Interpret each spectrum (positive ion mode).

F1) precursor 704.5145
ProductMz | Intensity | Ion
57.0702 | 6001 | C4H9+
59.0494 | 2805 | C3H7O+
71.0856 | 10000 | C5H11+
87.0441 | 1085 | C4H7O2+
89.0597 | 6245 | C4H9O2+
113.1324 | 578 | C8H17+
117.0910 | 663 | C6H13O2+
131.0703 | 428 | C6H11O3+
133.0859 | 4917 | C6H13O3+
171.1743 | 1427 | C11H23O+
177.1121 | 1818 | C8H17O4+
229.2161 | 869 | C14H29O2+
459.2798 | 880 | C20H43O11+
704.5188 | 663 | C34H74NO13+ precursor
Result: C34H74NO13+; most likely C34H70O13 as [M+NH4]+. No structure assigned. Class: Organooxygen compounds. Estimated probability 0.83. tR 6.4 min.
Ranked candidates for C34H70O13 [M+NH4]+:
0.21 CCCCCCCCOCC(C)OCC(C)OCCOCCOCCOCCOCCOCCOCCOCCOCCOCCO (in silico)
0.79 none of these

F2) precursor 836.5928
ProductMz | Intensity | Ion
71.0856 | 2722 | C5H11+
73.0648 | 1027 | C4H9O+
85.1012 | 2399 | C6H13+
87.0441 | 1755 | C4H7O2+
89.0597 | 10000 | C4H9O2+
117.0910 | 1188 | C6H13O2+
130.0862 | 587 | 
131.0703 | 460 | C6H11O3+
133.0860 | 5400 | C6H13O3+
177.1122 | 1937 | C8H17O4+
221.1383 | 480 | C10H21O5+
229.2161 | 804 | C14H29O2+
273.2426 | 583 | C16H33O3+
Result: Tentatively CCCCCCCCCCOCCOCCOCCOCCOCCOCCOCCOCCOCCOCCOCCOCCOCCOCCOCCO or a related isomer (C40H82O16, [M+NH4]+). Class: Organooxygen compounds. Estimated probability 0.52. tR 6.5 min.
Ranked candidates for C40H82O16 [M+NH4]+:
0.43 CCCCCCCCCCOCCOCCOCCOCCOCCOCCOCCOCCOCCOCCOCCOCCOCCOCCOCCO
0.57 none of these

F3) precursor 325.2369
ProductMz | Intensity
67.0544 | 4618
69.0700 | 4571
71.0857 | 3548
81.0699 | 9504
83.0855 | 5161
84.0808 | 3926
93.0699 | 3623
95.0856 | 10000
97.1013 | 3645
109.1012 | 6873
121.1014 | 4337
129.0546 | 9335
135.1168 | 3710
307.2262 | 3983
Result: Losses from the precursor: H2O to 307.2262. Fragments with one fitting formula: 135.1168 C10H15+, 129.0546 C6H9O3+, 121.1014 C9H13+, 109.1012 C8H13+, 97.1013 C7H13+, 95.0856 C7H11+, 93.0699 C7H9+, 84.0808 C5H10N+, 83.0855 C6H11+, 81.0699 C6H9+, 71.0857 C5H11+, 69.0700 C5H9+, 67.0544 C5H7+. Often a marker: 84.0808 (lysine or pipecolate immonium); isomers are possible. No formula scored well. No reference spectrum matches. tR 6.4 min.

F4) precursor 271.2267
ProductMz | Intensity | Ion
67.0543 | 2285 | C5H7+
69.0699 | 5142 | C5H9+
81.0699 | 6299 | C6H9+
83.0855 | 6123 | C6H11+
90.0549 | 3079 | 
95.0855 | 10000 | C7H11+
97.1012 | 4380 | C7H13+
109.1011 | 6772 | C8H13+
111.1168 | 2649 | C8H15+
123.1167 | 3318 | C9H15+
135.1167 | 3589 | C10H15+
217.1949 | 3142 | C16H25+
235.2056 | 2852 | C16H27O+
271.2267 | 7969 | C16H31O3+ precursor
Result: C16H31O3+; most likely C16H30O3 as [M+H]+. No structure assigned. Estimated probability 0.87. tR 6.4 min.

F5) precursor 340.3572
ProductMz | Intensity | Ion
71.0856 | 1226 | C5H11+
81.0699 | 362 | C6H9+
95.0855 | 543 | C7H11+
99.0805 | 1661 | C6H11O+
155.1430 | 6733 | C10H19O+
156.1465 | 425 | 
186.2217 | 520 | C12H28N+
340.3571 | 10000 | C22H46NO+ precursor
Result: Tentative composition C22H46NO+. Estimated probability 0.82. tR 6.4 min.
Ranked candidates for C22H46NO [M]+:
0.15 CCCCCCCCCC[N+](C)(C)CCCCC(=O)CCCCC (in silico)
0.85 none of these

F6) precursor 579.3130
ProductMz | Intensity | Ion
67.0544 | 569 | C5H7+
89.0597 | 1486 | C4H9O2+
95.0856 | 994 | C7H11+
109.1013 | 667 | C8H13+
125.0963 | 711 | C8H13O+
133.0859 | 693 | C6H13O3+
189.1126 | 501 | C9H17O4+
195.0997 | 596 | C9H16NaO3+
227.1275 | 555 | C12H19O4+
335.2196 | 766 | C18H32NaO4+
391.2047 | 1049 | 
407.2039 | 1002 | C20H32NaO7+
421.2176 | 822 | 
579.3115 | 10000 | C29H48NaO10+ precursor
Result: Tentative composition C29H48NaO10+. Another ion of the same compound would help confirm this. Estimated probability 0.75. tR 6.4 min.

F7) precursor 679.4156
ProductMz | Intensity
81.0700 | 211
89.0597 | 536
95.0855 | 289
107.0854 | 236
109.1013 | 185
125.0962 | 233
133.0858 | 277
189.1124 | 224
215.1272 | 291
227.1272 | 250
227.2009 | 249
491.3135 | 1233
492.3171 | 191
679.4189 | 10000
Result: Fragments with one fitting formula: 133.0858 C6H13O3+, 125.0962 C8H13O+, 109.1013 C8H13+, 107.0854 C8H11+, 95.0855 C7H11+, 89.0597 C4H9O2+, 81.0700 C6H9+. Often a marker: 133.0858 (polyethylene glycol unit), 89.0597 (polyethylene glycol unit); isomers are possible. Ranked ion formulas (unconfirmed): C32H65NaO11P+ (100% of fragment height). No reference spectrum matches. tR 6.3 min.

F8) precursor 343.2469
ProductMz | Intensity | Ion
55.0545 | 3029 | C4H7+
57.0702 | 5031 | C4H9+
67.0544 | 4468 | C5H7+
69.0700 | 4784 | C5H9+
81.0699 | 7357 | C6H9+
83.0855 | 8310 | C6H11+
95.0855 | 8108 | C7H11+
97.1012 | 5111 | C7H13+
105.0335 | 6652 | C7H5O+
109.1012 | 4937 | C8H13+
125.0960 | 2743 | C8H13O+
163.0753 | 10000 | C10H11O2+
186.2217 | 7048 | 
240.2322 | 5765 | 
Result: Tentative composition C19H35O5+. Another ion of the same compound would help confirm this. Estimated probability 0.63. tR 6.4 min.

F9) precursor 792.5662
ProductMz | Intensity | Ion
57.0702 | 2365 | C4H9+
59.0494 | 2007 | C3H7O+
71.0856 | 3145 | C5H11+
73.0648 | 897 | C4H9O+
85.1012 | 2172 | C6H13+
87.0441 | 1597 | C4H7O2+
89.0597 | 10000 | C4H9O2+
117.0910 | 1558 | C6H13O2+
130.0863 | 608 | 
131.0703 | 442 | C6H11O3+
133.0859 | 5298 | C6H13O3+
177.1121 | 2059 | C8H17O4+
229.2161 | 583 | C14H29O2+
Result: Likely CCCCCCCCCCOCCOCCOCCOCCOCCOCCOCCOCCOCCOCCOCCOCCOCCOCCO or a close isomer (C38H78O15, [M+NH4]+). Class: Organooxygen compounds. Estimated probability 0.70. tR 6.5 min.
Ranked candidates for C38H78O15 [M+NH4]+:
0.70 CCCCCCCCCCOCCOCCOCCOCCOCCOCCOCCOCCOCCOCCOCCOCCOCCOCCO
0.30 none of these

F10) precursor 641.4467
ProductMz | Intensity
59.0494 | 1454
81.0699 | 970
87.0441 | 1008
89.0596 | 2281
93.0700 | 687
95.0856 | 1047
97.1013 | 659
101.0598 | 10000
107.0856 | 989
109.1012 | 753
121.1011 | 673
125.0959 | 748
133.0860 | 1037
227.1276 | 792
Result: Ranked ion formulas (unconfirmed): C32H65O12+ (97% of fragment height). The first would be C32H64O12 as [M+H]+. Under C32H65O12+: fragment formulas: 227.1276 C12H19O4+, 133.0860 C6H13O3+, 125.0959 C8H13O+, 121.1011 C9H13+, 109.1012 C8H13+, 107.0856 C8H11+, 101.0598 C5H9O2+, 97.1013 C7H13+, 95.0856 C7H11+, 93.0700 C7H9+, 89.0596 C4H9O2+, 87.0441 C4H7O2+, 81.0699 C6H9+, 59.0494 C3H7O+. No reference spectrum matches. tR 6.4 min.

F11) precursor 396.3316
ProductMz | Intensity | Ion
57.0702 | 6099 | C4H9+
59.0494 | 2993 | C3H7O+
71.0856 | 10000 | C5H11+
89.0596 | 2688 | C4H9O2+
117.0909 | 612 | C6H13O2+
133.0859 | 2520 | C6H13O3+
142.9385 | 603 | 
151.0964 | 740 | C6H15O4+
171.1742 | 1703 | C11H23O+
191.1277 | 767 | C9H19O4+
209.1380 | 565 | C9H21O5+
229.2161 | 1412 | 
355.1522 | 3352 | 
379.3052 | 1584 | C20H43O6+
Result: C20H46NO6+; most likely C20H42O6 as [M+NH4]+. No structure assigned. Class: Organooxygen compounds. Estimated probability 0.99. tR 6.4 min.
Ranked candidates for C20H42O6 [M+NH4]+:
0.07 CCCCCCCCOCC(C)OCC(C)OCCOCCOCCO (in silico)
0.04 CCCCC(CC)COCC(C)OCC(C)OCCOCCOCCO (in silico)
0.89 none of these

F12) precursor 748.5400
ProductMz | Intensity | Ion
57.0702 | 6113 | C4H9+
59.0494 | 2817 | C3H7O+
71.0856 | 10000 | C5H11+
87.0440 | 1331 | C4H7O2+
89.0596 | 7012 | C4H9O2+
113.1324 | 530 | C8H17+
117.0909 | 593 | C6H13O2+
131.0703 | 484 | C6H11O3+
133.0859 | 5391 | C6H13O3+
171.1742 | 1523 | C11H23O+
177.1121 | 1937 | C8H17O4+
229.2160 | 881 | C14H29O2+
503.3061 | 740 | C22H47O12+
748.5399 | 566 | C36H78NO14+ precursor
Result: Tentatively CCCCCCCCCCOCCOCCOCCOCCOCCOCCOCCOCCOCCOCCOCCOCCOCCO or a related isomer (C36H74O14, [M+NH4]+). Class: Organooxygen compounds. Estimated probability 0.56. tR 6.4 min.
Ranked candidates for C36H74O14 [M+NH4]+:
0.56 CCCCCCCCCCOCCOCCOCCOCCOCCOCCOCCOCCOCCOCCOCCOCCOCCO
0.44 none of these

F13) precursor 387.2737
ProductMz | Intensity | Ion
59.0494 | 4812 | C3H7O+
81.0699 | 3889 | C6H9+
83.0855 | 3616 | C6H11+
95.0855 | 3315 | C7H11+
97.1012 | 5698 | C7H13+
106.0500 | 2930 | 
121.1012 | 3428 | C9H13+
125.0961 | 6328 | C8H13O+
135.1168 | 4382 | C10H15+
139.1118 | 4739 | C9H15O+
153.1273 | 3711 | C10H17O+
189.1123 | 10000 | C9H17O4+
203.1278 | 8916 | C10H19O4+
217.1433 | 8950 | C11H21O4+
Result: C21H39O6+; most likely C21H38O6 as [M+H]+. No structure assigned. Estimated probability 0.76. tR 6.4 min.

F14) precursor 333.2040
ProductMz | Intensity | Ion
57.0702 | 433 | C4H9+
67.0544 | 302 | C5H7+
69.0700 | 325 | C5H9+
71.0856 | 338 | C5H11+
81.0701 | 393 | C6H9+
93.0698 | 349 | C7H9+
95.0856 | 552 | C7H11+
107.0853 | 388 | C8H11+
109.1013 | 490 | C8H13+
119.0858 | 320 | C9H11+
149.0598 | 3528 | C9H9O2+
150.0631 | 630 | 
291.1937 | 399 | C16H28NaO3+
333.2039 | 10000 | C18H30NaO4+ precursor
Result: C18H30NaO4+; most likely C18H30O4 as [M+Na]+. No structure assigned. Estimated probability 0.72. tR 6.3 min.

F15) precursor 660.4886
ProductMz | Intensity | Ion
57.0702 | 1943 | C4H9+
71.0856 | 2401 | C5H11+
73.0648 | 779 | C4H9O+
85.1012 | 2338 | C6H13+
87.0441 | 831 | C4H7O2+
89.0597 | 10000 | C4H9O2+
117.0910 | 868 | C6H13O2+
133.0859 | 5298 | C6H13O3+
177.1121 | 1946 | C8H17O4+
221.1383 | 433 | C10H21O5+
229.2162 | 902 | C14H29O2+
273.2424 | 600 | C16H33O3+
643.4629 | 693 | C32H67O12+
660.4898 | 580 | C32H70NO12+ precursor
Result: Tentatively CCCCCCCCCCOCCOCCOCCOCCOCCOCCOCCOCCOCCOCCOCCO or a related isomer (C32H66O12, [M+NH4]+). Class: Organooxygen compounds. Estimated probability 0.60. tR 6.5 min.
Ranked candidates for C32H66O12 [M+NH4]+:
0.60 CCCCCCCCCCOCCOCCOCCOCCOCCOCCOCCOCCOCCOCCOCCO
0.40 none of these

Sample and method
MS platform: Q Exactive
Run type: pooled QC
Method: C18 positive ESI Q Exactive Plus
Project: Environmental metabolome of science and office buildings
Keywords: built environment
